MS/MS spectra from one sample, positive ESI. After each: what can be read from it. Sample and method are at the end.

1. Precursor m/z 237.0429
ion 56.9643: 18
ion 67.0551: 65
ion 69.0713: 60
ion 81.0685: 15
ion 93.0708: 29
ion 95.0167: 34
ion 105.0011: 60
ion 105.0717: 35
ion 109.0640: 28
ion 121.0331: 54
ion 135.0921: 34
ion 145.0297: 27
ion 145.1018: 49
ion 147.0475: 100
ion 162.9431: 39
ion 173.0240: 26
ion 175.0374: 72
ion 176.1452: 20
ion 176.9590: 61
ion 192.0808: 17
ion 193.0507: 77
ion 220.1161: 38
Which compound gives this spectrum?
Neutral losses: C5H8O4 to 105.0011.

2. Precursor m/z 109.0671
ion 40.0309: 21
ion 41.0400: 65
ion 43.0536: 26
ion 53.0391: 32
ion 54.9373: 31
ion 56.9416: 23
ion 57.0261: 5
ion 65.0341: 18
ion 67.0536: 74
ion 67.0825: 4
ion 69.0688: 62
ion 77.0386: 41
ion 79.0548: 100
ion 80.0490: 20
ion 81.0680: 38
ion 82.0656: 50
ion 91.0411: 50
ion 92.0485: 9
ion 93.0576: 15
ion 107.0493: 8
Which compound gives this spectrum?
No confident match or formula.

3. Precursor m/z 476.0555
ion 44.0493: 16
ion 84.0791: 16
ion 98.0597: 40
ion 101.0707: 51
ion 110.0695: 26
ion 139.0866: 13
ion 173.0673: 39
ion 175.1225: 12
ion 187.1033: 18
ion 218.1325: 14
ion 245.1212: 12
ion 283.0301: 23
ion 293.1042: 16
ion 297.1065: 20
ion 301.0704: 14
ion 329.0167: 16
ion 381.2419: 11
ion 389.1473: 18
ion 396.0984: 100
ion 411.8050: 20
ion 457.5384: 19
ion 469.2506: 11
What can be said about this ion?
Neutral losses: SO3 to 396.0984. Fragments with one fitting formula: 139.0866 C7H11N2O+, 101.0707 C4H9N2O+, 98.0597 C5H8NO+, 44.0493 C2H6N+.

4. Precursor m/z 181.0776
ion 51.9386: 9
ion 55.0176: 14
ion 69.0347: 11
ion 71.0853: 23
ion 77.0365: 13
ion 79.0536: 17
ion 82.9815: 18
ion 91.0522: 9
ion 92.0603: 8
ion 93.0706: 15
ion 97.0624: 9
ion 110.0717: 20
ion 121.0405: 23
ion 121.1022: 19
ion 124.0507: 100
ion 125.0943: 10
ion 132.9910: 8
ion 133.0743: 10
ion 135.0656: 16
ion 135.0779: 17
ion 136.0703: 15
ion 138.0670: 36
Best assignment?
Neutral losses: CH4S to 133.0743.

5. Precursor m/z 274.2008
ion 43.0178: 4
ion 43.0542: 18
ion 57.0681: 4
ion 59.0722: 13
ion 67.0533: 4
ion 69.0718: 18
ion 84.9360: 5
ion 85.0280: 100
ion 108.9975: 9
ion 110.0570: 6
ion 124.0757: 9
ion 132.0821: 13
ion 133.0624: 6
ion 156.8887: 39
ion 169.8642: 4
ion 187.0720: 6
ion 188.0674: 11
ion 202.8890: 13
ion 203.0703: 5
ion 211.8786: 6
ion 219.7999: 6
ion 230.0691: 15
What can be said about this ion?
Tentatively the lipid CAR 7:0 (C14H27NO4, [M+H]+).
Annotated peaks: 124.0757 = C7H10NO+; 85.0280 = C4H5O2+; 67.0533 = C5H7+; 43.0542 = C3H7+; 43.0178 = C2H3O+

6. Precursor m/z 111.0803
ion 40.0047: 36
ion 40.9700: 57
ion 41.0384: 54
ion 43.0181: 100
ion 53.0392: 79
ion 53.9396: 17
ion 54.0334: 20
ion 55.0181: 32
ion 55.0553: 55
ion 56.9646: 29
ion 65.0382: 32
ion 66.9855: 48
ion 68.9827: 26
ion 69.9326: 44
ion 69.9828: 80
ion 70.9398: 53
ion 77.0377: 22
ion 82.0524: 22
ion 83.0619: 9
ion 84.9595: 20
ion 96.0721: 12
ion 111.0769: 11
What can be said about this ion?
The ion is C7H11O+. Much of the strong signal is not assigned to this ion.

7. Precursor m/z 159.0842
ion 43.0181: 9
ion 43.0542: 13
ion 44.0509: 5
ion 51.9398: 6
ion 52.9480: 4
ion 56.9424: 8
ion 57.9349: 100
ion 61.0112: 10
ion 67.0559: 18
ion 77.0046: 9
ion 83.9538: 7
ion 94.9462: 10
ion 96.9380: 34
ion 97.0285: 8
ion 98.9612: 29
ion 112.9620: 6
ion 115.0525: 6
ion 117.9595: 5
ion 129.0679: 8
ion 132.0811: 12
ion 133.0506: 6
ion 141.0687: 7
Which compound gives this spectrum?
Fragments with one fitting formula: 43.0542 C3H7+, 43.0181 C2H3O+.

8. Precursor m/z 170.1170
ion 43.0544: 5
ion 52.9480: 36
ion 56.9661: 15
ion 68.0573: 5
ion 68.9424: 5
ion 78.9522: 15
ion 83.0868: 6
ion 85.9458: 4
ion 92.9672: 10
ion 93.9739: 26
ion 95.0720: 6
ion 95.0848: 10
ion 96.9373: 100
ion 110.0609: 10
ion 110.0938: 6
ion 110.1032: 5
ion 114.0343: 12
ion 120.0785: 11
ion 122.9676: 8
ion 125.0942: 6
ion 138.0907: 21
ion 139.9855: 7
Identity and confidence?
Neutral losses: CH4O to 138.0907. Fragments with one fitting formula: 138.0907 C8H12NO+.

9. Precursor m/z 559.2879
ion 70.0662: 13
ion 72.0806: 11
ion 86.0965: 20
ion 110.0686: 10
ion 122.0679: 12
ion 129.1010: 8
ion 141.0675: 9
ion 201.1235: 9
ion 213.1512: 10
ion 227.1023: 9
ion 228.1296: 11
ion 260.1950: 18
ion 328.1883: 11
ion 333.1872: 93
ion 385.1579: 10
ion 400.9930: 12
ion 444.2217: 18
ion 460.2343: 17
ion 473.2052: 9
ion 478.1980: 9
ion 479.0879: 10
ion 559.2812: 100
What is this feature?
Fragments with one fitting formula: 86.0965 C5H12N+, 72.0806 C4H10N+. Often a marker: 86.0965 (leucine or isoleucine immonium); isomers are possible.

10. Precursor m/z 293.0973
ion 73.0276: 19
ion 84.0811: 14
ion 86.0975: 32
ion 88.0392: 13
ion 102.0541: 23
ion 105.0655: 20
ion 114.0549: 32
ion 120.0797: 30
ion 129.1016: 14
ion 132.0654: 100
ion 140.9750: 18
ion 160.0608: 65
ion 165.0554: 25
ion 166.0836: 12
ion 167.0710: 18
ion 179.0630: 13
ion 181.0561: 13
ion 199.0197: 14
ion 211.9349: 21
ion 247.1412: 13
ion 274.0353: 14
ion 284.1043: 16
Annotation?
[M+H]+ of C10H16N2O8; best candidate, uncertain: EDTA, O=C(O)CN(CCN(CC(=O)O)CC(=O)O)CC(=O)O. Class: Carboxylic acids and derivatives.
Ranked candidates for C10H16N2O8 [M+H]+: EDTA, O=C(O)CN(CCN(CC(=O)O)CC(=O)O)CC(=O)O: 0.61; something else: 0.39
Annotated peaks: 199.0197 = C3H7N2O8+; 160.0608 = C6H10NO4+; 132.0654 = C5H10NO3+; 129.1016 = C6H13N2O+; 120.0797 = C8H10N+; 114.0549 = C5H8NO2+; 105.0655 = C3H9N2O2+; 102.0541 = C4H8NO2+; 88.0392 = C3H6NO2+; 84.0811 = C5H10N+; 73.0276 = C3H5O2+

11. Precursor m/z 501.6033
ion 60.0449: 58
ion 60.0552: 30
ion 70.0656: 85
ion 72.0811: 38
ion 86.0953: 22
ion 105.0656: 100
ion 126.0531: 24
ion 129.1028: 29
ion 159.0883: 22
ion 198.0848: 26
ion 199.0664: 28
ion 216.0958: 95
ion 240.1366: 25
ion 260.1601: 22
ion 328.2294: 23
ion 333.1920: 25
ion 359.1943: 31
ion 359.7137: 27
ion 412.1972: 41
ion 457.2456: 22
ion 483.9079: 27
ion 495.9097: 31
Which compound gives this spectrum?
Fragments with one fitting formula: 105.0656 C3H9N2O2+, 72.0811 C4H10N+.

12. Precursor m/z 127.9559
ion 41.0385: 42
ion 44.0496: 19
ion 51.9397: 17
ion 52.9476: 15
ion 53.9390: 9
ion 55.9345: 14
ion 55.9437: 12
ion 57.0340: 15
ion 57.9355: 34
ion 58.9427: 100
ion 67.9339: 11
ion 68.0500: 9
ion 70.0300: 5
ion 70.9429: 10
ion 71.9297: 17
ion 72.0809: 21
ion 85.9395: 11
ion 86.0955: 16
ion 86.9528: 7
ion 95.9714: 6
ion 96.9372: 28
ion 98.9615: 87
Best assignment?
Likely inorganic or metal-containing ion.

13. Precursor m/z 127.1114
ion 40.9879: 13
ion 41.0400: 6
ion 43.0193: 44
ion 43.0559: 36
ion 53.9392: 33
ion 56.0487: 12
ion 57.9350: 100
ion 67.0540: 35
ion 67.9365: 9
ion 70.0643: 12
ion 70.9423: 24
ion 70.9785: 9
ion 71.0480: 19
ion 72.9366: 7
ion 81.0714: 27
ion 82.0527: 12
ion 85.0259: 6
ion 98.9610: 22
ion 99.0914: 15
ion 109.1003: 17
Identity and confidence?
Neutral losses: H2O to 109.1003, C2H7N to 82.0527, C4H8 to 71.0480. Fragments with one fitting formula: 99.0914 C5H11N2+, 67.0540 C5H7+.

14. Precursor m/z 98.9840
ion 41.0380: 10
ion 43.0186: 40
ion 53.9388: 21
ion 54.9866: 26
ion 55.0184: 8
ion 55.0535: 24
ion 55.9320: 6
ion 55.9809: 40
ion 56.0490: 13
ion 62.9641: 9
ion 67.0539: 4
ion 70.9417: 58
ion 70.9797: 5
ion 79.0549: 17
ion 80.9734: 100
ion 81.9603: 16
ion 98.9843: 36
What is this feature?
Likely inorganic or metal-containing ion.

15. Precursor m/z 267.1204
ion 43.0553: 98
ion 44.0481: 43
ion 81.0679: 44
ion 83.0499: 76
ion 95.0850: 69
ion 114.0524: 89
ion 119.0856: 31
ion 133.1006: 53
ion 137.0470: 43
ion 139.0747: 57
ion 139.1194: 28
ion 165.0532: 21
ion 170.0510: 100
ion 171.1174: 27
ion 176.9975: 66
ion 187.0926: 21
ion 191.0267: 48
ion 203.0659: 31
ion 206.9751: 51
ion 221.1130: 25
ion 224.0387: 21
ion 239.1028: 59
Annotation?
Best ion formula, uncertain: C12H20NaO5+. The call may need more than this one scan.

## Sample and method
Organism or sample type: Homo sapiens
Instrument: 6545 Q-TOF LC/MS
Data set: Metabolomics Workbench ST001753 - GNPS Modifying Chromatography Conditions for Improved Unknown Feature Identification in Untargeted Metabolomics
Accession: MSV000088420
